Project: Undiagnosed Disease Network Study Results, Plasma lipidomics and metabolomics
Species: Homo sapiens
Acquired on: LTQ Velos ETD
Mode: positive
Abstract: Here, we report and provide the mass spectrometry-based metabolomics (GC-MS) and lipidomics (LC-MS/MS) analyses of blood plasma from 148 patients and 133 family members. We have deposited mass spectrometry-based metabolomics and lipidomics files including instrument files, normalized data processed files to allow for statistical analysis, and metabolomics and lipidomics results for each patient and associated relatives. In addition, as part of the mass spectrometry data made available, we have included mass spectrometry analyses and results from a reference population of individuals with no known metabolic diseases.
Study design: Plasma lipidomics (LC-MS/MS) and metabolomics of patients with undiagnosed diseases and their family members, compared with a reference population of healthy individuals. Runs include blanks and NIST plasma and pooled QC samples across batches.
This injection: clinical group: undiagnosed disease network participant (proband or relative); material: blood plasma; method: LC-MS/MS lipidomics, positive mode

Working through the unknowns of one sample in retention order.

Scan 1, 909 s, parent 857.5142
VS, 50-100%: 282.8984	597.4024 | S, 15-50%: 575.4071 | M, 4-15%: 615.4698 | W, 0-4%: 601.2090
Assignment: The ion is C43H79NaO13P+. This scan alone may not settle the call.

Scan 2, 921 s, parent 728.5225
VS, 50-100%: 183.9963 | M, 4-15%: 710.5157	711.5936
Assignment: Tentative composition C40H75NO8P+. This scan alone may not settle the call.

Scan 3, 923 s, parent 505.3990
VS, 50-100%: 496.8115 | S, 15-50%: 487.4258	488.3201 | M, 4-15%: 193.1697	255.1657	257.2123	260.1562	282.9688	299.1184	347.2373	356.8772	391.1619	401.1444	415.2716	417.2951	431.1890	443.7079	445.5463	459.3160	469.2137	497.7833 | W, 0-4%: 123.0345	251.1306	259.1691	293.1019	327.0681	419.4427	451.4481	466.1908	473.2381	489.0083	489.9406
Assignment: Tentative composition C30H53N2O4+. This scan alone may not settle the call. Much of the strong signal is not assigned to this ion.

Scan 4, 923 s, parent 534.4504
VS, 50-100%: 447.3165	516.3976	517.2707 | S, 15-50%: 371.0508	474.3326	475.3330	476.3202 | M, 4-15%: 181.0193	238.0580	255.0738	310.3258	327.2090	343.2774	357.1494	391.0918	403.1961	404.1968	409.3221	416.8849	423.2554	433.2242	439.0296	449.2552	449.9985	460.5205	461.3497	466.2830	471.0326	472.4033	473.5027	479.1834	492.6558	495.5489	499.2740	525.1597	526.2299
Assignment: Tentative composition C33H60NO4+. This scan alone may not settle the call. Much of the strong signal is not assigned to this ion.

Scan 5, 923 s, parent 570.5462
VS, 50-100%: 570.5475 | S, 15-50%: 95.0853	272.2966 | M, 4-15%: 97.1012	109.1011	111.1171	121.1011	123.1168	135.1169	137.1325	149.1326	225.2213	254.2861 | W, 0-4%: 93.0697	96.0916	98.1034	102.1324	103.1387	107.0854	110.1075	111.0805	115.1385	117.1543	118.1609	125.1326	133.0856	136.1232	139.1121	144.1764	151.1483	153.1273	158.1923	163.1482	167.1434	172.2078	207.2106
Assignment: By mass alone: 163.1482 C12H19+, 153.1273 C10H17O+, 151.1483 C11H19+, 149.1326 C11H17+, 137.1325 C10H17+, 135.1169 C10H15+, 125.1326 C9H17+, 123.1168 C9H15+, 121.1011 C9H13+, 111.1171 C8H15+, 111.0805 C7H11O+, 109.1011 C8H13+, 107.0854 C8H11+, 97.1012 C7H13+, 95.0853 C7H11+, 93.0697 C7H9+. Formula: undetermined. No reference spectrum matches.

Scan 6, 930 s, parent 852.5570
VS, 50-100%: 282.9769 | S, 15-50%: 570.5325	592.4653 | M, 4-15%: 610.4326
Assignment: Tentative composition C43H83NO13P+. Another ion of the same compound would help confirm this.

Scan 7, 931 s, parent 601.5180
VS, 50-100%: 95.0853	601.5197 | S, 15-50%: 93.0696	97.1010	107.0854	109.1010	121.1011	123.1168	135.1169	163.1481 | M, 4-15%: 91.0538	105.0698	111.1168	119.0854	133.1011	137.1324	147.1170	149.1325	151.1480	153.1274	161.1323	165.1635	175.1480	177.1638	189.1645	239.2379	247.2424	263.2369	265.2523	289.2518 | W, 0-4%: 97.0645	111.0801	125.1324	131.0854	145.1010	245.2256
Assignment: C39H69O4+; most likely C39H70O5 as [M+H-H2O]+. No structure assigned. Estimated probability 0.83.
Annotated peaks: 601.5197: precursor | 289.2518: C20H33O+ | 265.2523: C18H33O+ | 263.2369: C18H31O+ | 247.2424: C18H31+ | 245.2256: C18H29+ | 239.2379: C16H31O+ | 189.1645: C14H21+ | 177.1638: C13H21+ | 175.1480: C13H19+ | 165.1635: C12H21+ | 163.1481: C12H19+ | 161.1323: C12H17+ | 153.1274: C10H17O+ | 151.1480: C11H19+ | 149.1325: C11H17+ | 147.1170: C11H15+ | 145.1010: C11H13+ | 137.1324: C10H17+ | 135.1169: C10H15+ | 133.1011: C10H13+ | 131.0854: C10H11+ | 123.1168: C9H15+ | 121.1011: C9H13+ | 119.0854: C9H11+ | 111.1168: C8H15+ | 109.1010: C8H13+ | 107.0854: C8H11+ | 105.0698: C8H9+ | 97.1010: C7H13+ | 97.0645: C6H9O+ | 95.0853: C7H11+ | 93.0696: C7H9+ | 91.0538: C7H7+

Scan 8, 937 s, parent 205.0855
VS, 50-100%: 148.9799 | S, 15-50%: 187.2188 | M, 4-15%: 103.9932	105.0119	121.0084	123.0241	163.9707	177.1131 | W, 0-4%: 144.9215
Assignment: Tentative composition C12H13O3+. This scan alone may not settle the call. Much of the strong signal is not assigned to this ion.

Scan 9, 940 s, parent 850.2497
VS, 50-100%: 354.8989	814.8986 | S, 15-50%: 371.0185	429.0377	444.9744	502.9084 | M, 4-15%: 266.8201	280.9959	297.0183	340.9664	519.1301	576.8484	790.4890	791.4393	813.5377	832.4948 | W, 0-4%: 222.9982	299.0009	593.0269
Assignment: Likely siloxane background ion. This scan alone may not settle the call. Estimated probability 0.93.

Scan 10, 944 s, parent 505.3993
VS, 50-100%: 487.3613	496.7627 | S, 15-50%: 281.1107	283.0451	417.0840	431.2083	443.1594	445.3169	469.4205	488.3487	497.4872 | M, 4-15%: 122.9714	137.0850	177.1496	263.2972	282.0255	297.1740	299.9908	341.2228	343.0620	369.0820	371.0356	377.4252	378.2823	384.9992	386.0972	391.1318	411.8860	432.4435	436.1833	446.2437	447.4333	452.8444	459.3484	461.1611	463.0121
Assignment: Tentative composition C30H53N2O4+. This scan alone may not settle the call. Much of the strong signal is not assigned to this ion.

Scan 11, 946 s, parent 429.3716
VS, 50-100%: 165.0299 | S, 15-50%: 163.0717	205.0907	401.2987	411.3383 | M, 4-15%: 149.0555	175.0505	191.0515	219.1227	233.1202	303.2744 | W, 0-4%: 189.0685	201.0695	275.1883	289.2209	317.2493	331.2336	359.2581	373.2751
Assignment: The ion is C29H49O2+. This scan alone may not settle the call. Much of the strong signal is not assigned to this ion.

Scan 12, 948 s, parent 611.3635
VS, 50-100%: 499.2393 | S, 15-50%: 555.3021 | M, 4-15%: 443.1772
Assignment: Tentative composition C40H52O3P+. Estimated probability 0.66.
Annotated peaks: 555.3021: C36H44O3P+ loss of C4H8 | 499.2393: C32H36O3P+ | 443.1772: C28H28O3P+
Candidates for C40H51O3P [M+H]+, with the chance of each: CC(C)(C)c1ccc(OP(Oc2ccc(-c3ccccc3)cc2)Oc2ccc(C(C)(C)C)cc2C(C)(C)C)c(C(C)(C)C)c1 (in silico) 0.10 | something else 0.90

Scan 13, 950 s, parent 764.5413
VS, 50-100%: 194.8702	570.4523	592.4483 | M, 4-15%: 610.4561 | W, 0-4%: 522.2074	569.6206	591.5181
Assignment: Tentative composition C40H79NO10P+. This scan alone may not settle the call.

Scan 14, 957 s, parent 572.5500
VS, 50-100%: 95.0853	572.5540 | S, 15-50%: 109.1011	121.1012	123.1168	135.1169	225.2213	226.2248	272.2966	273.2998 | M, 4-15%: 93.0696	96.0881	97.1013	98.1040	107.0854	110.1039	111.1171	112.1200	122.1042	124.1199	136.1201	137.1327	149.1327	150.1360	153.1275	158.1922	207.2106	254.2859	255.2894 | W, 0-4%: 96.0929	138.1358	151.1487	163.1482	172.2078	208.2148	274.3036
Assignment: By mass alone: 163.1482 C12H19+, 153.1275 C10H17O+, 151.1487 C11H19+, 149.1327 C11H17+, 137.1327 C10H17+, 135.1169 C10H15+, 123.1168 C9H15+, 121.1012 C9H13+, 111.1171 C8H15+, 109.1011 C8H13+, 107.0854 C8H11+, 97.1013 C7H13+, 95.0853 C7H11+, 93.0696 C7H9+. Formula: undetermined. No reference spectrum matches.

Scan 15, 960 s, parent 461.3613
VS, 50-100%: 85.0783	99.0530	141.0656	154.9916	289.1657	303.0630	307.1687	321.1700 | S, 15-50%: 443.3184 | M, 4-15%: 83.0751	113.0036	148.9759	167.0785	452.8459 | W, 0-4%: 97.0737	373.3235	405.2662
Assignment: Tentative composition C29H49O4+. This scan alone may not settle the call. Much of the strong signal is not assigned to this ion.

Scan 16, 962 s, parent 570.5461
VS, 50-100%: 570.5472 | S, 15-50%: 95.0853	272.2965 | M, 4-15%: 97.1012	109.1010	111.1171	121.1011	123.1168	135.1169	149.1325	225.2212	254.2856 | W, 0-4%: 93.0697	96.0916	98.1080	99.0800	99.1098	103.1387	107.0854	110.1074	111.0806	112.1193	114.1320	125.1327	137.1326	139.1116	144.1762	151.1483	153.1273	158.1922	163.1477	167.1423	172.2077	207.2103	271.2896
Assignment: By mass alone: 163.1477 C12H19+, 153.1273 C10H17O+, 151.1483 C11H19+, 149.1325 C11H17+, 137.1326 C10H17+, 135.1169 C10H15+, 125.1327 C9H17+, 123.1168 C9H15+, 121.1011 C9H13+, 111.1171 C8H15+, 109.1010 C8H13+, 107.0854 C8H11+, 97.1012 C7H13+, 95.0853 C7H11+, 93.0697 C7H9+. Formula: undetermined. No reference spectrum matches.
